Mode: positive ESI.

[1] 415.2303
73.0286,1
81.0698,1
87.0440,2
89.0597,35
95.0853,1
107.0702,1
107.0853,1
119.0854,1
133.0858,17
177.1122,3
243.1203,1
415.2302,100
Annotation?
Tentative composition C19H36NaO8+. This ion alone may not settle the call. It comes off at 4.1 min.
Fragment ions: 415.2302: precursor; 177.1122: C8H17O4+; 89.0597: C4H9O2+; 87.0440: C4H7O2+

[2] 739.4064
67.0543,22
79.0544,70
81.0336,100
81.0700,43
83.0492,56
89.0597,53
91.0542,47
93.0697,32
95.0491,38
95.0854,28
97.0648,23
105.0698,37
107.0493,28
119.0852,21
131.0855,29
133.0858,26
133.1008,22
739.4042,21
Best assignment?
Likely formula C33H64O16 ([M+Na]+, ion C33H64NaO16+). This ion alone may not settle the call. It comes off at 4.2 min.
Fragment ions: 739.4042: precursor; 131.0855: C10H11+; 119.0852: C9H11+; 107.0493: C7H7O+; 105.0698: C8H9+; 97.0648: C6H9O+; 95.0854: C7H11+; 95.0491: C6H7O+; 93.0697: C7H9+; 91.0542: C7H7+; 89.0597: C4H9O2+; 83.0492: C5H7O+; 81.0700: C6H9+; 81.0336: C5H5O+; 79.0544: C6H7+; 67.0543: C5H7+

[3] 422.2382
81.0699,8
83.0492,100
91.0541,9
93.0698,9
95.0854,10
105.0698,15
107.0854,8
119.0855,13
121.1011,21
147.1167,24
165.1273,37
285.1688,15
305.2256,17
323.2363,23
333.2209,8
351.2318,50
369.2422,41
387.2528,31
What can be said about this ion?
Likely formula C19H32O9 ([M+NH4]+, ion C19H36NO9+). It comes off at 4.3 min.
Fragment ions: 285.1688: C15H25O5+; 165.1273: C11H17O+; 147.1167: C11H15+; 121.1011: C9H13+; 119.0855: C9H11+; 107.0854: C8H11+; 105.0698: C8H9+; 95.0854: C7H11+; 93.0698: C7H9+; 91.0541: C7H7+; 83.0492: C5H7O+; 81.0699: C6H9+

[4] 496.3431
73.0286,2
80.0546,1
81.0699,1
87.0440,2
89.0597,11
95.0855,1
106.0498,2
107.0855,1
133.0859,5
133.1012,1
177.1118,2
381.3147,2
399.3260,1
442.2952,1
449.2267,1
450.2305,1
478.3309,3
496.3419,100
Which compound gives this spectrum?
Low-mass fragments fit 107.0855 C8H11+, 106.0498 C3H8NO3+, 95.0855 C7H11+, 89.0597 C4H9O2+, 87.0440 C4H7O2+, 81.0699 C6H9+, 73.0286 C3H5O2+. Commonly read as 89.0597 (polyethylene glycol unit), though other structures fit. It comes off at 4.3 min.

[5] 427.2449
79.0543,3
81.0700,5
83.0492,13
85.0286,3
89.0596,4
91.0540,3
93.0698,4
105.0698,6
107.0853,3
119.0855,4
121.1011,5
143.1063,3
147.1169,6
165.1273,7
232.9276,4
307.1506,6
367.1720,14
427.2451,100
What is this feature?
Likely formula C24H36O5 ([M+Na]+, ion C24H36NaO5+). This ion alone may not settle the call. It comes off at 4.3 min.
Fragment ions: 427.2451: precursor; 307.1506: C15H24NaO5+; 165.1273: C11H17O+; 147.1169: C11H15+; 143.1063: C8H15O2+; 121.1011: C9H13+; 119.0855: C9H11+; 107.0853: C8H11+; 105.0698: C8H9+; 93.0698: C7H9+; 91.0540: C7H7+; 85.0286: C4H5O2+; 83.0492: C5H7O+; 81.0700: C6H9+; 79.0543: C6H7+

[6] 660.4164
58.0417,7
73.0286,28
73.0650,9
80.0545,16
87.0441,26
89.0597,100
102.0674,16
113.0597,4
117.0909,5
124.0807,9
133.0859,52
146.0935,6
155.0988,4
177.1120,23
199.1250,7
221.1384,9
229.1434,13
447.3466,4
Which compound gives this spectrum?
Likely formula C30H58O14 ([M+NH4]+, ion C30H62NO14+). It comes off at 4.4 min.
Fragment ions: 447.3466: C28H47O4+; 229.1434: C12H21O4+; 221.1384: C10H21O5+; 177.1120: C8H17O4+; 117.0909: C6H13O2+; 89.0597: C4H9O2+; 87.0441: C4H7O2+; 73.0650: C4H9O+; 73.0286: C3H5O2+

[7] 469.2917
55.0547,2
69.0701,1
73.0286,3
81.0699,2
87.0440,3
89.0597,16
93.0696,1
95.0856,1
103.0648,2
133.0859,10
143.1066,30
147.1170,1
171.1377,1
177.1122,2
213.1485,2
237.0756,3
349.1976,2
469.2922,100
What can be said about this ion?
Tentative composition C27H42NaO5+. This ion alone may not settle the call. It comes off at 4.4 min.
Fragment ions: 469.2922: precursor; 349.1976: C18H30NaO5+; 237.0756: C12H13O5+; 213.1485: C12H21O3+; 143.1066: C8H15O2+; 87.0440: C4H7O2+; 81.0699: C6H9+; 73.0286: C3H5O2+; 55.0547: C4H7+

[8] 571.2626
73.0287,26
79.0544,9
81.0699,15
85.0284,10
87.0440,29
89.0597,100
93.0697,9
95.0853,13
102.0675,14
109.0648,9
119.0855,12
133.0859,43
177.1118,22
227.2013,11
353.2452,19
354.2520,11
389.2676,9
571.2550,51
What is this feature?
Low-mass fragments fit 119.0855 C9H11+, 109.0648 C7H9O+, 95.0853 C7H11+, 93.0697 C7H9+, 89.0597 C4H9O2+, 87.0440 C4H7O2+, 85.0284 C4H5O2+, 81.0699 C6H9+, 79.0544 C6H7+, 73.0287 C3H5O2+. Commonly read as 89.0597 (polyethylene glycol unit), though other structures fit. It comes off at 4.5 min.

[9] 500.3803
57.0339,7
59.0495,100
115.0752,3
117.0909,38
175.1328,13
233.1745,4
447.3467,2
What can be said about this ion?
[M+NH4]+ of C24H50O9, probably PPG (8), CC(O)COC(C)COC(C)COC(C)COC(C)COC(C)COC(C)COC(C)CO. Likely class: Organooxygen compounds. It comes off at 4.5 min.
Structure candidates for C24H50O9 [M+NH4]+, most likely first: PPG (8), CC(O)COC(C)COC(C)COC(C)COC(C)COC(C)COC(C)COC(C)CO: 0.72; CC(O)COC(C)COC(C)COC(C)COCC(C)OCC(C)OCC(C)OCC(C)O: 0.06; other: 0.22
Fragment ions: 233.1745: C12H25O4+; 175.1328: C9H19O3+; 117.0909: C6H13O2+; 59.0495: C3H7O+; 57.0339: C3H5O+

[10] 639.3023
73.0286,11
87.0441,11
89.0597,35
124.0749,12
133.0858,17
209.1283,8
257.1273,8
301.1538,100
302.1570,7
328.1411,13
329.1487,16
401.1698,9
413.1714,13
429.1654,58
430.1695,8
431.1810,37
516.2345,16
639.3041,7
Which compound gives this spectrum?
Low-mass fragments fit 89.0597 C4H9O2+, 87.0441 C4H7O2+, 73.0286 C3H5O2+. Commonly read as 89.0597 (polyethylene glycol unit), though other structures fit. It comes off at 4.5 min.

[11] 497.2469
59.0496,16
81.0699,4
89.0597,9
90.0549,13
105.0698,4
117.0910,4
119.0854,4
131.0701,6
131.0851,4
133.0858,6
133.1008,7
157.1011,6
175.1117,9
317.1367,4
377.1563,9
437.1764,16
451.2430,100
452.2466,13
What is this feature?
Candidate ion formulas, none certain: C28H37N2O4S+ 0.64. Top candidate: [M+H]+ of C28H36N2O4S. Under C28H37N2O4S+: fragment formulas: 451.2430 C27H35N2O2S+, 437.1764 C26H29O4S+, 377.1563 C24H25O2S+, 175.1117 C12H15O+, 157.1011 C12H13+, 131.0701 C6H11O3+, 105.0698 C8H9+, 90.0549 C3H8NO2+, 59.0496 C3H7O+. Losses from the precursor: CH2O2 to 451.2430. It comes off at 4.6 min.

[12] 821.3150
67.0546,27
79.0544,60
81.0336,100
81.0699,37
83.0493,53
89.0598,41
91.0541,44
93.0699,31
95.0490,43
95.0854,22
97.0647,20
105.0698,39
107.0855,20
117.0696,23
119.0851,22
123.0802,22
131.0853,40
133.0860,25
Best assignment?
Tentative composition C38H54NaO18+. This ion alone may not settle the call. It comes off at 4.8 min.
Fragment ions: 131.0853: C10H11+; 123.0802: C8H11O+; 119.0851: C9H11+; 117.0696: C9H9+; 107.0855: C8H11+; 105.0698: C8H9+; 97.0647: C6H9O+; 95.0854: C7H11+; 95.0490: C6H7O+; 93.0699: C7H9+; 91.0541: C7H7+; 89.0598: C4H9O2+; 83.0493: C5H7O+; 81.0699: C6H9+; 81.0336: C5H5O+; 79.0544: C6H7+; 67.0546: C5H7+

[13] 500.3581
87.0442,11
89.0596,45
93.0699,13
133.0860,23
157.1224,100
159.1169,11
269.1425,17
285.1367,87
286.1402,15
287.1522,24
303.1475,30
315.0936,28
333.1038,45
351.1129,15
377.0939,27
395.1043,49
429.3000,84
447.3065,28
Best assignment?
Likely formula C27H46O7 ([M+NH4]+, ion C27H50NO7+). It comes off at 4.8 min.

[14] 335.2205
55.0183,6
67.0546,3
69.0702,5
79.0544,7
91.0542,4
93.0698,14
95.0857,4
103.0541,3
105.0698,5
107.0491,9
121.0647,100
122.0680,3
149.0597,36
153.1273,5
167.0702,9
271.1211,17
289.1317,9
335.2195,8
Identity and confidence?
Tentative composition C20H31O4+. This scan alone may not settle the call. It comes off at 4.8 min.
Fragment ions: 335.2195: precursor; 167.0702: C9H11O3+; 153.1273: C10H17O+; 149.0597: C9H9O2+; 121.0647: C8H9O+; 107.0491: C7H7O+; 105.0698: C8H9+; 93.0698: C7H9+; 79.0544: C6H7+; 69.0702: C5H9+; 55.0183: C3H3O+

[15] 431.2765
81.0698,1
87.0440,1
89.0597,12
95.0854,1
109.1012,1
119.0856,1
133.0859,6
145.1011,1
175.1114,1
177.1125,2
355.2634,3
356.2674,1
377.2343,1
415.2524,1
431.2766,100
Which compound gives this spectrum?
Likely formula C24H40O5 ([M+Na]+, ion C24H40NaO5+). This scan alone may not settle the call. It comes off at 4.9 min.
Fragment ions: 431.2766: precursor; 355.2634: C24H35O2+ (loss of H5NaO3); 175.1114: C12H15O+; 145.1011: C11H13+; 119.0856: C9H11+; 109.1012: C8H13+; 95.0854: C7H11+; 87.0440: C4H7O2+; 81.0698: C6H9+

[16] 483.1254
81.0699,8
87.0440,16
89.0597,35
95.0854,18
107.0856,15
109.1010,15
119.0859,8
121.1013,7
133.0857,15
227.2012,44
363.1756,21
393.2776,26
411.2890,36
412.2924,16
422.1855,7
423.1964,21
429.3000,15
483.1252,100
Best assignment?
Low-mass fragments fit 121.1013 C9H13+, 119.0859 C9H11+, 109.1010 C8H13+, 107.0856 C8H11+, 95.0854 C7H11+, 89.0597 C4H9O2+, 87.0440 C4H7O2+, 81.0699 C6H9+. Commonly read as 89.0597 (polyethylene glycol unit), though other structures fit. It comes off at 4.9 min.

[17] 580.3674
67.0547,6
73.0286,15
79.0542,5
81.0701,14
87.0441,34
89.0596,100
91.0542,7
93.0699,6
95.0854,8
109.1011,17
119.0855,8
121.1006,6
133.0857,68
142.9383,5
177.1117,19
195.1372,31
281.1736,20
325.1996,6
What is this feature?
Candidate ion formulas, none certain: C28H54NO11+ 0.64. Under C28H54NO11+: main product ions: 281.1736 C16H25O4+, 195.1372 C12H19O2+, 177.1117 C8H17O4+, 121.1006 C9H13+, 119.0855 C9H11+, 109.1011 C8H13+, 95.0854 C7H11+, 93.0699 C7H9+, 91.0542 C7H7+, 89.0596 C4H9O2+, 87.0441 C4H7O2+, 81.0701 C6H9+, 79.0542 C6H7+, 73.0286 C3H5O2+, 67.0547 C5H7+. It comes off at 5.0 min.

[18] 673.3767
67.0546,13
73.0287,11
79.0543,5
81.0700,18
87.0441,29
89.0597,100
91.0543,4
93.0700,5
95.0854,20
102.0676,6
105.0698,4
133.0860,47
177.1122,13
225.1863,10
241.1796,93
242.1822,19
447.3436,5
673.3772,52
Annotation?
Likely formula C32H58O13 ([M+Na]+, ion C32H58NaO13+). This ion alone may not settle the call. It comes off at 5.0 min.
Fragment ions: 673.3772: precursor; 447.3436: C26H48NaO4+; 241.1796: C14H25O3+; 177.1122: C8H17O4+; 105.0698: C8H9+; 95.0854: C7H11+; 93.0700: C7H9+; 91.0543: C7H7+; 89.0597: C4H9O2+; 87.0441: C4H7O2+; 81.0700: C6H9+; 79.0543: C6H7+; 73.0287: C3H5O2+; 67.0546: C5H7+

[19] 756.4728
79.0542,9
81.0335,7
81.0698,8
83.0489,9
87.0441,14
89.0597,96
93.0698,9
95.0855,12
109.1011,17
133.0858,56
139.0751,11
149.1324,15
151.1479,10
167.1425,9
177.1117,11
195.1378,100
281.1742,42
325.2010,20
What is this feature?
Candidate ion formulas, none certain: C36H70NO15+ 0.43. Low-mass fragments fit 151.1479 C11H19+, 149.1324 C11H17+, 109.1011 C8H13+, 95.0855 C7H11+, 93.0698 C7H9+, 89.0597 C4H9O2+, 87.0441 C4H7O2+, 81.0698 C6H9+, 81.0335 C5H5O+, 79.0542 C6H7+. Commonly read as 89.0597 (polyethylene glycol unit), though other structures fit. It comes off at 5.1 min.

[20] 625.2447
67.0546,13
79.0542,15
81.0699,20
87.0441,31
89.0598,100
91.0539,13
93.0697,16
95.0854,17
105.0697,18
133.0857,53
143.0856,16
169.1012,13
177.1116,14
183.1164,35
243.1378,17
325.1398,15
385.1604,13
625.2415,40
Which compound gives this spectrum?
Candidate ion formulas, none certain: C28H42NaO14+ 0.21. Low-mass fragments fit 169.1012 C13H13+, 143.0856 C11H11+, 105.0697 C8H9+, 95.0854 C7H11+, 93.0697 C7H9+, 91.0539 C7H7+, 89.0598 C4H9O2+, 87.0441 C4H7O2+, 81.0699 C6H9+, 79.0542 C6H7+, 67.0546 C5H7+. Commonly read as 89.0598 (polyethylene glycol unit), though other structures fit. It comes off at 5.1 min.

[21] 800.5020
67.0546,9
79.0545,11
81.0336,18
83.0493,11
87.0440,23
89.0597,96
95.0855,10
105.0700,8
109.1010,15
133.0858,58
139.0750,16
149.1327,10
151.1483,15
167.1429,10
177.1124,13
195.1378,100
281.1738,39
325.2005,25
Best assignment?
Low-mass fragments fit 151.1483 C11H19+, 149.1327 C11H17+, 109.1010 C8H13+, 105.0700 C8H9+, 95.0855 C7H11+, 89.0597 C4H9O2+, 87.0440 C4H7O2+, 83.0493 C5H7O+, 81.0336 C5H5O+, 79.0545 C6H7+, 67.0546 C5H7+. Commonly read as 89.0597 (polyethylene glycol unit), though other structures fit. It comes off at 5.1 min.

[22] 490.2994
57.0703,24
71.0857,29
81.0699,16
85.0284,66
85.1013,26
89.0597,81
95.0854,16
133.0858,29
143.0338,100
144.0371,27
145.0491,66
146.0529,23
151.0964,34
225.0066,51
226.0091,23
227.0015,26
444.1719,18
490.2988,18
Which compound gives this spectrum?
Low-mass fragments fit 95.0854 C7H11+, 89.0597 C4H9O2+, 85.1013 C6H13+, 85.0284 C4H5O2+, 81.0699 C6H9+, 71.0857 C5H11+, 57.0703 C4H9+. Commonly read as 89.0597 (polyethylene glycol unit), though other structures fit. It comes off at 5.1 min.

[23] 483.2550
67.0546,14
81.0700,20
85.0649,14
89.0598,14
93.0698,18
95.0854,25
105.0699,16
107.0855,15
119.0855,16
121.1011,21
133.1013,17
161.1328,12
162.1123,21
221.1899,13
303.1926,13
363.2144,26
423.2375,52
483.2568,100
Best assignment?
Tentative composition C23H40NaO9+. It comes off at 5.2 min.
Fragment ions: 483.2568: precursor; 423.2375: C23H35O7+ (loss of H5NaO2); 363.2144: C19H32NaO5+; 303.1926: C17H28NaO3+; 221.1899: C15H25O+; 161.1328: C12H17+; 121.1011: C9H13+; 119.0855: C9H11+; 107.0855: C8H11+; 105.0699: C8H9+; 95.0854: C7H11+; 93.0698: C7H9+; 89.0598: C4H9O2+; 85.0649: C5H9O+; 81.0700: C6H9+; 67.0546: C5H7+

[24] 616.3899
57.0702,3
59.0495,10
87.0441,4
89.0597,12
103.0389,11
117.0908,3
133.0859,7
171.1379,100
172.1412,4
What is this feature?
[M+NH4]+ of C28H54O13, probably CCCCCCCC(=O)OCCOCCOCCOCCOCCOCCOCCOCCOCCOCC(=O)O. Likely class: Carboxylic acids and derivatives. It comes off at 5.3 min.
Structure candidates for C28H54O13 [M+NH4]+, most likely first: CCCCCCCC(=O)OCCOCCOCCOCCOCCOCCOCCOCCOCCOCC(=O)O: 0.74; CCCCC(CC)C(=O)OCCOCCOCCOCCOCCOCCOCCOCCOCCOCC(=O)O: 0.04; other: 0.22
Fragment ions: 171.1379: C10H19O2+; 103.0389: C4H7O3+; 89.0597: C4H9O2+; 87.0441: C4H7O2+; 59.0495: C3H7O+

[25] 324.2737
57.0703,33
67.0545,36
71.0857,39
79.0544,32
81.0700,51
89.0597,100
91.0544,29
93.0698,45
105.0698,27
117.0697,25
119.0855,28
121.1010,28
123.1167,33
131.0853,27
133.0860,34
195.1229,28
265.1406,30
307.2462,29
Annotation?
Tentatively CCCCCCCCOCCOCCOCCOCCO (C16H34O5, [M+NH4]+). Likely class: Organooxygen compounds. This scan alone may not settle the call. It comes off at 5.3 min.
Structure candidates for C16H34O5 [M+NH4]+, most likely first: CCCCCCCCOCCOCCOCCOCCO: 0.56; other: 0.44
Fragment ions: 195.1229: C8H19O5+; 131.0853: C10H11+; 123.1167: C9H15+; 121.1010: C9H13+; 119.0855: C9H11+; 117.0697: C9H9+; 105.0698: C8H9+; 93.0698: C7H9+; 91.0544: C7H7+; 89.0597: C4H9O2+; 81.0700: C6H9+; 79.0544: C6H7+; 71.0857: C5H11+; 67.0545: C5H7+; 57.0703: C4H9+

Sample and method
Source: Homo sapiens
MS platform: Q Exactive
Study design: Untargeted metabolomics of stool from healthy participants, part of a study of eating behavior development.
Sample metadata: clinical group: healthy; method: C18 RP-UHPLC, Q Exactive, positive mode; material: stool; extract: ethanol-water (9:1)
Title: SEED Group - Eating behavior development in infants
